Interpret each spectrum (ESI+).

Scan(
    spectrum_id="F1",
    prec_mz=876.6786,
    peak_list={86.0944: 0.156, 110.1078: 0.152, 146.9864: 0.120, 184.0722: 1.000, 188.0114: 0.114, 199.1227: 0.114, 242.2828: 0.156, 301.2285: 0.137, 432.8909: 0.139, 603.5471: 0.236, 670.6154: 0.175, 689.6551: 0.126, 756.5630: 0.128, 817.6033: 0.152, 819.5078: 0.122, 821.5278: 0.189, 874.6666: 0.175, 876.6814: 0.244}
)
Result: Best ion formula, uncertain: C50H96NNaO7P+. This ion alone may not settle the call. (p = 0.66). Eluted at 115 s.
Annotated peaks: 876.6814: C50H96NNaO7P+ precursor; 817.6033: C47H87NaO7P+ loss of C3H9N; 242.2828: C16H36N+

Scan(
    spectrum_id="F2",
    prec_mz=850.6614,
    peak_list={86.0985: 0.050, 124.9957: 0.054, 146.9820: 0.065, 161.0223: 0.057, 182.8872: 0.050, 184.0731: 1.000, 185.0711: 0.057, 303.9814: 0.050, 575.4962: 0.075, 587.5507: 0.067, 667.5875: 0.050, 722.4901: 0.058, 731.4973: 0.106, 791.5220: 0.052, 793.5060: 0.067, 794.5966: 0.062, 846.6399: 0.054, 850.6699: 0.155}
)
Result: A weak lead: PC O-42:5, C50H92NO7P, [M+H]+. This scan alone may not settle the call. (p = 0.59). Eluted at 122 s.
Annotated peaks: 850.6699: C50H93NO7P+ precursor; 587.5507: C36H76O3P+; 184.0731: C5H15NO4P+; 161.0223: C9H5O3+

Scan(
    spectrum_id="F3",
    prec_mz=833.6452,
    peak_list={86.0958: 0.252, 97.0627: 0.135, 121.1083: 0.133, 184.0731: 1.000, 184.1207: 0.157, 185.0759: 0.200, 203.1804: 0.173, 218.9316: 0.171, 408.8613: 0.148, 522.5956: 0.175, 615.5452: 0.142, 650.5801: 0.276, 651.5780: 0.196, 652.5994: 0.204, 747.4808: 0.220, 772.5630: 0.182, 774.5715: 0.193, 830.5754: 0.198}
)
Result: Mass differences fit C3H9N to 774.5715. Small ions: 86.0958 C5H12N+. No confident formula. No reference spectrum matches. Eluted at 143 s.

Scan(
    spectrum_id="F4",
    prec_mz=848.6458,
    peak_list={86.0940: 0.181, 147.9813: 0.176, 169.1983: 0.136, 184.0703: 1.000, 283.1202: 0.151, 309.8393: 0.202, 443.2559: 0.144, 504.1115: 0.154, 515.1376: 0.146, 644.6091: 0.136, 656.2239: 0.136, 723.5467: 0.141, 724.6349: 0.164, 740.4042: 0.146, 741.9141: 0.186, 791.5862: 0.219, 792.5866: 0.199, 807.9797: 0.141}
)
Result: Best ion formula, uncertain: C48H92NNaO7P+. This ion alone may not settle the call. Eluted at 163 s.

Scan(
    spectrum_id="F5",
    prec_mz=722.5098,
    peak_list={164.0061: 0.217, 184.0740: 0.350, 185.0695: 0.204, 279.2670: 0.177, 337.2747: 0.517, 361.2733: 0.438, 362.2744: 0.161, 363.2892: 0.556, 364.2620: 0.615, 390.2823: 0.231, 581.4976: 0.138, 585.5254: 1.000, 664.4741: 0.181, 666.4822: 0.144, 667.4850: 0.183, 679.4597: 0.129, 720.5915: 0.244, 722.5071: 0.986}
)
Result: Best ion formula, uncertain: C41H73NO7P+. Likely class: Glycerophospholipids. (p = 0.57). Eluted at 165 s.
Annotated peaks: 722.5071: C41H73NO7P+ precursor; 679.4597: C38H66NO7P+•; 666.4822: C38H69NO6P+ loss of C3H4O; 664.4741: C38H67NO6P+ loss of C3H6O; 585.5254: C39H69O3+; 363.2892: C23H39O3+; 361.2733: C23H37O3+; 337.2747: C21H37O3+; 279.2670: C19H35O+; 185.0695: C8H11NO4+•; 184.0740: C5H15NO4P+

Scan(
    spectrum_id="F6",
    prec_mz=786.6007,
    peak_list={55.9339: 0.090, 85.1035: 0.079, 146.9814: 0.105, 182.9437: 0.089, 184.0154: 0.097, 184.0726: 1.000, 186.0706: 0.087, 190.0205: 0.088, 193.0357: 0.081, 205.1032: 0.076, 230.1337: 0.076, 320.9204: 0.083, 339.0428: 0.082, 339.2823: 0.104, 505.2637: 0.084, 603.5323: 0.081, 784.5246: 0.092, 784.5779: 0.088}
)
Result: Best ion formula, uncertain: C44H85NO8P+. Likely class: Glycerophospholipids. (p = 0.81). Eluted at 176 s.
Annotated peaks: 603.5323: C39H71O4+; 184.0726: C5H15NO4P+; 184.0154: C7H7NO3P+

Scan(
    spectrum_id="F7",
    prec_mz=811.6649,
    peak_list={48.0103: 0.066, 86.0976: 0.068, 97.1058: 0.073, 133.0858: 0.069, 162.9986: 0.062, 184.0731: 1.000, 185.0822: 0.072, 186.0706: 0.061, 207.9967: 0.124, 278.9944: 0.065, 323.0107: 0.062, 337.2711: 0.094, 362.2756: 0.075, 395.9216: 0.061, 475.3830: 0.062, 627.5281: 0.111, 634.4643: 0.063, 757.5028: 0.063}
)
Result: C47H92N2O6P+; most likely C47H91N2O6P as [M+H]+. No structure assigned. Likely class: Sphingolipids. (p = 0.74). Eluted at 184 s.
Annotated peaks: 184.0731: C5H15NO4P+

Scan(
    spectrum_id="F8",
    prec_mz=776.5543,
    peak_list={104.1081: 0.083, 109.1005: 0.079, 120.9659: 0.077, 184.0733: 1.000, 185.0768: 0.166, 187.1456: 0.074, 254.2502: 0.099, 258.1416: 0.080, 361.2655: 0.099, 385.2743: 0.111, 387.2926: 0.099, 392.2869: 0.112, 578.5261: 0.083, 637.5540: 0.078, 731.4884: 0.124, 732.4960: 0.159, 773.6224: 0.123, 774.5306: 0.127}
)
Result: Best ion formula, uncertain: C45H79NO7P+. (p = 0.57). Eluted at 185 s.
Annotated peaks: 732.4960: C42H71NO7P+ loss of C3H8; 637.5540: C43H73O3+; 385.2743: C25H37O3+; 184.0733: C5H15NO4P+; 109.1005: C8H13+; 104.1081: C5H14NO+

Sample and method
MS platform: maXis
Sample metadata: method: C18 reversed-phase, positive ESI, maXis qTOF; run type: blank
Data set: Cross Sectional CF Sputum Samples
Accession: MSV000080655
